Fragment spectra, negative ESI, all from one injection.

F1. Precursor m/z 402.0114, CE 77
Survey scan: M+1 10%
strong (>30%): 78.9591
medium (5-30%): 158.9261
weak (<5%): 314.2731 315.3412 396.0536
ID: [M-H]- of C9H15N3O11P2; probably Cytidine 5'-diphosphate, N=c1ccn(C2OC(COP(=O)(O)OP(=O)(O)O)C(O)C2O)c(O)n1 or a near isomer. It comes off at 14.0 min.
Assigned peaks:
- 78.9591 O3P-
Chance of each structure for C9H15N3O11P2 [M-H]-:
- Cytidine 5'-diphosphate, N=c1ccn(C2OC(COP(=O)(O)OP(=O)(O)O)C(O)C2O)c(O)n1 0.48
- NC1C(O)C(COP(=O)(O)OP(=O)(O)O)OC1n1ccc(=O)[nH]c1=O 0.05
- Nc1nc(=O)ccn1C1OC(COP(=O)(O)OP(=O)(O)O)C(O)C1O 0.04
- NC1C(OP(=O)(O)OP(=O)(O)O)C(CO)OC1n1ccc(=O)[nH]c1=O 0.03
- something else 0.40

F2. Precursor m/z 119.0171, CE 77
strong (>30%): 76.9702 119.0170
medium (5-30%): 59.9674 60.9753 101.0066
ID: Tentative composition C4H7O2S-. Likely class: Sulfonyls. It comes off at 14.0 min.
Assigned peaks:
- 60.9753 CHOS- loss of C3H6O
- 76.9702 CHO2S- loss of C3H6
- 101.0066 C4H5OS- loss of H2O
- 119.0170 precursor

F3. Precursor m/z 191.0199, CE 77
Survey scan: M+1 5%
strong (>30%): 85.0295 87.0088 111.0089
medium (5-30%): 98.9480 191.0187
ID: [M-H]- of C6H8O7; probably Citric acid, O=C(O)CC(O)(CC(=O)O)C(=O)O or a near isomer. Likely class: Carboxylic acids and derivatives. It comes off at 14.0 min.
Assigned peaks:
- 85.0295 C4H5O2-
- 87.0088 C3H3O3-
- 111.0089 C5H3O3- loss of CH4O4
- 191.0187 precursor
Chance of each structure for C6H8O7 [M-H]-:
- Citric acid, O=C(O)CC(O)(CC(=O)O)C(=O)O 0.44
- something else 0.56

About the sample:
Sample origin: Escherichia coli
Instrument: Thermo Orbitrap Exploris 240
Sample: time: 2 h; dose: 4x MIC; strain: clinical isolate; material: bacterial cell pellet
Project: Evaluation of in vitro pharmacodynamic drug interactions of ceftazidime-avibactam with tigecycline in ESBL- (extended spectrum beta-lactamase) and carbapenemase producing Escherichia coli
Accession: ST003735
